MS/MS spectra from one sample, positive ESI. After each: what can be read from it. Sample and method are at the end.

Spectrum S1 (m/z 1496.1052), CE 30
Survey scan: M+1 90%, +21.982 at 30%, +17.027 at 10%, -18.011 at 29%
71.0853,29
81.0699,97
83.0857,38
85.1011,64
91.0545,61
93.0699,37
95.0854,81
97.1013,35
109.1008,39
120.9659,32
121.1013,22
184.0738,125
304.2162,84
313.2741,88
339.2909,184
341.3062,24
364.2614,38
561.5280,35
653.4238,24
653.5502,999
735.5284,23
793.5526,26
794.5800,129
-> Fragments with one fitting formula: 95.0854 C7H11+, 91.0545 C7H7+, 85.1011 C6H13+, 81.0699 C6H9+. Formula: undetermined. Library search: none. It comes off at 352 s.

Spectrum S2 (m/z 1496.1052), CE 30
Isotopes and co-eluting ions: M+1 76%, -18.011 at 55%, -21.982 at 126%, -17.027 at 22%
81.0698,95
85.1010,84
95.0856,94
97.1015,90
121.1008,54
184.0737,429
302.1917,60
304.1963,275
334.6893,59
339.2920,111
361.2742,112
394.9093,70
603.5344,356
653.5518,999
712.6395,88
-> Fragments with one fitting formula: 121.1008 C9H13+, 97.1015 C7H13+, 95.0856 C7H11+, 85.1010 C6H13+, 81.0698 C6H9+. Formula: undetermined. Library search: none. It comes off at 354 s.

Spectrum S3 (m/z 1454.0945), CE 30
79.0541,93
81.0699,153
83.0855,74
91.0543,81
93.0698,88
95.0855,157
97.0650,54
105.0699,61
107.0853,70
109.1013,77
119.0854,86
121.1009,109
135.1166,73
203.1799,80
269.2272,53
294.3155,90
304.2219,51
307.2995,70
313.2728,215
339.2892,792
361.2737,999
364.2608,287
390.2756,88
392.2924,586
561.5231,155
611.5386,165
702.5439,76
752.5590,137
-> Fragments with one fitting formula: 135.1166 C10H15+, 121.1009 C9H13+, 119.0854 C9H11+, 109.1013 C8H13+, 107.0853 C8H11+, 105.0699 C8H9+, 97.0650 C6H9O+, 95.0855 C7H11+, 93.0698 C7H9+, 91.0543 C7H7+, 83.0855 C6H11+, 81.0699 C6H9+, 79.0541 C6H7+. Formula: undetermined. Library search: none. It comes off at 356 s.

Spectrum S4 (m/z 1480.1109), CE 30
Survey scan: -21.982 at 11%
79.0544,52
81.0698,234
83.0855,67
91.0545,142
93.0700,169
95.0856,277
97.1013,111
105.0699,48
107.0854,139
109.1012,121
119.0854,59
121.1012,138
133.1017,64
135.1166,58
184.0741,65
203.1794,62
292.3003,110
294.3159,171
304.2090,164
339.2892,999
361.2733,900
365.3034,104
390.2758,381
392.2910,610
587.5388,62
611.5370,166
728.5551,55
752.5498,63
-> Fragments with one fitting formula: 135.1166 C10H15+, 133.1017 C10H13+, 121.1012 C9H13+, 119.0854 C9H11+, 109.1012 C8H13+, 107.0854 C8H11+, 97.1013 C7H13+, 95.0856 C7H11+, 93.0700 C7H9+, 91.0545 C7H7+, 83.0855 C6H11+, 81.0698 C6H9+, 79.0544 C6H7+. Formula: undetermined. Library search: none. It comes off at 359 s.

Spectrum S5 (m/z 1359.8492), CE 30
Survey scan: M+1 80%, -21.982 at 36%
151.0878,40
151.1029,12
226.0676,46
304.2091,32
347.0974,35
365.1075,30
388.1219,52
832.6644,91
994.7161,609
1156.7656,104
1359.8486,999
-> Tentatively CCCCCCCCC=CCCCCCCCCCCCCCC(=O)NC(COC1OC(CO)C(OC2OC(CO)C(O)C(OC3OC(CO)C(O)C(OC4OC(CO)C(O)C(O)C4O)C3NC(C)=O)C2O)C(O)C1O)C(O)C=CCCCCCCCCCCCCC or a related isomer (C68H124N2O23, [M+Na]+). Class: Sphingolipids. It comes off at 368 s.
Peaks:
- m/z 1359.8486 C68H124N2NaO23+ precursor
- m/z 1156.7656 C60H111NNaO18+
- m/z 347.0974 C14H19O10+
- m/z 226.0676 C8H13NNaO5+

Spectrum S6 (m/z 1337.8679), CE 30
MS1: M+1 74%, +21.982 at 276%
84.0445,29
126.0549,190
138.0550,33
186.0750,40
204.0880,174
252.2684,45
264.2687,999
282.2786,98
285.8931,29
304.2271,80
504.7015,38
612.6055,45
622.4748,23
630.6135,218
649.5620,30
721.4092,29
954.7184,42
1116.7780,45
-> Tentatively GA1 d18:1/24:1, CCCCCCCCC=CCCCCCCCCCCCCCC(=O)NC(COC1OC(CO)C(OC2OC(CO)C(OC3OC(CO)C(O)C(OC4OC(CO)C(O)C(O)C4O)C3NC(C)=O)C(O)C2O)C(O)C1O)C(O)C=CCCCCCCCCCCCCC or a related isomer (C68H124N2O23, [M+H]+). Class: Sphingolipids. It comes off at 368 s.
Peaks:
- m/z 1116.7780 C60H110NO17+
- m/z 304.2271 C19H30NO2+
- m/z 282.2786 C18H36NO+
- m/z 264.2687 C18H34N+
- m/z 252.2684 C17H34N+
- m/z 126.0549 C6H8NO2+
Structure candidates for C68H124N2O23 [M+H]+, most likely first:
- Gb4Cer d18:1/24:1, CCCCCCCCC=CCCCCCCCCCCCCCC(=O)NC(COC1OC(CO)C(OC2OC(CO)C(OC3OC(CO)C(O)C(OC4OC(CO)C(O)C(O)C4NC(C)=O)C3O)C(O)C2O)C(O)C1O)C(O)C=CCCCCCCCCCCCCC: 0.11
- GA1 d18:1/24:1, CCCCCCCCC=CCCCCCCCCCCCCCC(=O)NC(COC1OC(CO)C(OC2OC(CO)C(OC3OC(CO)C(O)C(OC4OC(CO)C(O)C(O)C4O)C3NC(C)=O)C(O)C2O)C(O)C1O)C(O)C=CCCCCCCCCCCCCC: 0.03
- something else: 0.86

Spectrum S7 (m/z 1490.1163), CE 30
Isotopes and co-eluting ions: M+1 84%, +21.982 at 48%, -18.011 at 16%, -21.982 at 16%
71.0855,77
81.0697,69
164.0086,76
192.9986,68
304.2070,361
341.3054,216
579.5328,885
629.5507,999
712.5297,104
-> Fragments with one fitting formula: 81.0697 C6H9+, 71.0855 C5H11+. Formula: undetermined. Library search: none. It comes off at 369 s.

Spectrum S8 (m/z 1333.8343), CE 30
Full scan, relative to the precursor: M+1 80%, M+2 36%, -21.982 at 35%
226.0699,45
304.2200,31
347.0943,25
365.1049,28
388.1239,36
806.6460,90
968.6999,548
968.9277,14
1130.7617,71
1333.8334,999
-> Tentatively CCCCCCCCCCCCCC=CC(O)C(COC1OC(CO)C(OC2OC(CO)C(O)C(OC3OC(CO)C(O)C(OC4OC(CO)C(O)C(O)C4O)C3NC(C)=O)C2O)C(O)C1O)NC(=O)CCCCCCCCCCCCCCCCCCCCC or a related isomer (C66H122N2O23, [M+Na]+). Class: Sphingolipids. It comes off at 369 s.
Peaks:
- m/z 1333.8334 C66H122N2NaO23+ precursor
- m/z 388.1239 C16H22NO10+
- m/z 226.0699 C10H12NO5+

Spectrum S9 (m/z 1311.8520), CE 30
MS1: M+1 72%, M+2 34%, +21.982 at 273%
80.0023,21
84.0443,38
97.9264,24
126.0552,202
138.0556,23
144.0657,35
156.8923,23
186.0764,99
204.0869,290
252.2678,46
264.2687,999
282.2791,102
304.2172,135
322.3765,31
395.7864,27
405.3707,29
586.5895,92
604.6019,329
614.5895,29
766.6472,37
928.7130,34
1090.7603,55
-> Tentatively GA1 d18:1/22:0, CCCCCCCCCCCCCC=CC(O)C(COC1OC(CO)C(OC2OC(CO)C(OC3OC(CO)C(O)C(OC4OC(CO)C(O)C(O)C4O)C3NC(C)=O)C(O)C2O)C(O)C1O)NC(=O)CCCCCCCCCCCCCCCCCCCCC or a related isomer (C66H122N2O23, [M+H]+). Class: Sphingolipids. It comes off at 370 s.
Peaks:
- m/z 1090.7603 C58H108NO17+
- m/z 304.2172 C23H28+•
- m/z 282.2791 C18H36NO+
- m/z 264.2687 C18H34N+
- m/z 252.2678 C17H34N+
- m/z 204.0869 C8H14NO5+
- m/z 186.0764 C8H12NO4+
- m/z 126.0552 C6H8NO2+

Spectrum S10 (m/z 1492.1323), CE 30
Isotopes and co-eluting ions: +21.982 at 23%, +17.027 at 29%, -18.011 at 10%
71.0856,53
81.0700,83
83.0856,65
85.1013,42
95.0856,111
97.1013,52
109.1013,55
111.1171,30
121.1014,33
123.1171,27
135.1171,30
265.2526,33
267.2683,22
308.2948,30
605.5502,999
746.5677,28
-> Fragments with one fitting formula: 109.1013 C8H13+, 97.1013 C7H13+, 95.0856 C7H11+, 83.0856 C6H11+, 81.0700 C6H9+, 71.0856 C5H11+. Formula: undetermined. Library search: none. It comes off at 371 s.

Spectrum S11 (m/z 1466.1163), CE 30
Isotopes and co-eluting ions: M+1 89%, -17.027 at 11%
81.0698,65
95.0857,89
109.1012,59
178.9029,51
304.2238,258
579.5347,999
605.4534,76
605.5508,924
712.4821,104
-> Fragments with one fitting formula: 109.1012 C8H13+, 95.0857 C7H11+, 81.0698 C6H9+. Formula: undetermined. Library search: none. It comes off at 372 s.

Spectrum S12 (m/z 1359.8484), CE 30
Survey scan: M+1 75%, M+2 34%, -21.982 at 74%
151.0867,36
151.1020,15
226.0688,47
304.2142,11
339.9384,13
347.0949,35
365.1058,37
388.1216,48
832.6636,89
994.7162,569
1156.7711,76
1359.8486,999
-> Tentatively CCCCCCCCC=CCCCCCCCCCCCCCC(=O)NC(COC1OC(CO)C(OC2OC(CO)C(O)C(OC3OC(CO)C(O)C(OC4OC(CO)C(O)C(O)C4O)C3NC(C)=O)C2O)C(O)C1O)C(O)C=CCCCCCCCCCCCCC or a related isomer (C68H124N2O23, [M+Na]+). Class: Sphingolipids. It comes off at 373 s.
Peaks:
- m/z 1359.8486 C68H124N2NaO23+ precursor
- m/z 388.1216 C14H23NNaO10+
- m/z 347.0949 C12H20NaO10+
- m/z 226.0688 C8H13NNaO5+
- m/z 151.0867 C8H11N2O+

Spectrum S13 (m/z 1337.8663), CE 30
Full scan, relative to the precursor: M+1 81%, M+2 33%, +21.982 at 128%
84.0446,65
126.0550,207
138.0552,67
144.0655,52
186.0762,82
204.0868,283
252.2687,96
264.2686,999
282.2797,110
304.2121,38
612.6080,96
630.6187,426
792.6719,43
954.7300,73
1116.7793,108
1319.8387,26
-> Tentatively GA1 d18:1/24:1, CCCCCCCCC=CCCCCCCCCCCCCCC(=O)NC(COC1OC(CO)C(OC2OC(CO)C(OC3OC(CO)C(O)C(OC4OC(CO)C(O)C(O)C4O)C3NC(C)=O)C(O)C2O)C(O)C1O)C(O)C=CCCCCCCCCCCCCC or a related isomer (C68H124N2O23, [M+H]+). Class: Sphingolipids. It comes off at 373 s.
Peaks:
- m/z 1116.7793 C60H110NO17+
- m/z 282.2797 C18H36NO+
- m/z 264.2686 C18H34N+
- m/z 252.2687 C17H34N+
- m/z 204.0868 C8H14NO5+
- m/z 186.0762 C8H12NO4+
- m/z 144.0655 C6H10NO3+
- m/z 138.0552 C7H8NO2+
- m/z 126.0550 C6H8NO2+
- m/z 84.0446 C4H6NO+
Structure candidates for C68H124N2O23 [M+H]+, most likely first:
- Gb4Cer d18:1/24:1, CCCCCCCCC=CCCCCCCCCCCCCCC(=O)NC(COC1OC(CO)C(OC2OC(CO)C(OC3OC(CO)C(O)C(OC4OC(CO)C(O)C(O)C4NC(C)=O)C3O)C(O)C2O)C(O)C1O)C(O)C=CCCCCCCCCCCCCC: 0.11
- GA1 d18:1/24:1, CCCCCCCCC=CCCCCCCCCCCCCCC(=O)NC(COC1OC(CO)C(OC2OC(CO)C(OC3OC(CO)C(O)C(OC4OC(CO)C(O)C(O)C4O)C3NC(C)=O)C(O)C2O)C(O)C1O)C(O)C=CCCCCCCCCCCCCC: 0.03
- something else: 0.86

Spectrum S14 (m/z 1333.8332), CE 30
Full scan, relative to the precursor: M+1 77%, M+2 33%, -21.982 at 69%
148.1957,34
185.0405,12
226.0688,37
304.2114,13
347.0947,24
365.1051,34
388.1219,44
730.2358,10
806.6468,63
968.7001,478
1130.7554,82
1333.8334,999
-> Tentatively CCCCCCCCCCCCCC=CC(O)C(COC1OC(CO)C(OC2OC(CO)C(O)C(OC3OC(CO)C(O)C(OC4OC(CO)C(O)C(O)C4O)C3NC(C)=O)C2O)C(O)C1O)NC(=O)CCCCCCCCCCCCCCCCCCCCC or a related isomer (C66H122N2O23, [M+Na]+). Class: Sphingolipids. It comes off at 374 s.
Peaks:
- m/z 1333.8334 C66H122N2NaO23+ precursor
- m/z 226.0688 C8H13NNaO5+

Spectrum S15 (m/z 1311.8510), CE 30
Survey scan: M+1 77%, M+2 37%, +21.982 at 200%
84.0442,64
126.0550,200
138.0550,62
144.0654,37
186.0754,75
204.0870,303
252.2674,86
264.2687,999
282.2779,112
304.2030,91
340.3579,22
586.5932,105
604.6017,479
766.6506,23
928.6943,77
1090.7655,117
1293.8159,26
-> Tentatively GA1 d18:1/22:0, CCCCCCCCCCCCCC=CC(O)C(COC1OC(CO)C(OC2OC(CO)C(OC3OC(CO)C(O)C(OC4OC(CO)C(O)C(O)C4O)C3NC(C)=O)C(O)C2O)C(O)C1O)NC(=O)CCCCCCCCCCCCCCCCCCCCC or a related isomer (C66H122N2O23, [M+H]+). Class: Sphingolipids. It comes off at 375 s.
Peaks:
- m/z 1090.7655 C58H108NO17+
- m/z 928.6943 C48H98NO15+
- m/z 282.2779 C18H36NO+
- m/z 264.2687 C18H34N+
- m/z 252.2674 C17H34N+
- m/z 204.0870 C8H14NO5+
- m/z 186.0754 C8H12NO4+
- m/z 138.0550 C7H8NO2+
- m/z 126.0550 C6H8NO2+
- m/z 84.0442 C4H6NO+

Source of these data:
Sample origin: Homo sapiens
MS platform: Thermo Q Exactive HF hybrid Orbitrap
Study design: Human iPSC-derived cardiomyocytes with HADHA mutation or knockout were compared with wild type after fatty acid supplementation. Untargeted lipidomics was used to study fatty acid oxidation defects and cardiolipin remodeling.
Treatment: fatty acid supplementation
Mass range: highmz
Method: reversed phase C18, positive mode
Genotype: HADHA mutant
Material: iPSC-derived cardiomyocytes
Time: 12 days
Study: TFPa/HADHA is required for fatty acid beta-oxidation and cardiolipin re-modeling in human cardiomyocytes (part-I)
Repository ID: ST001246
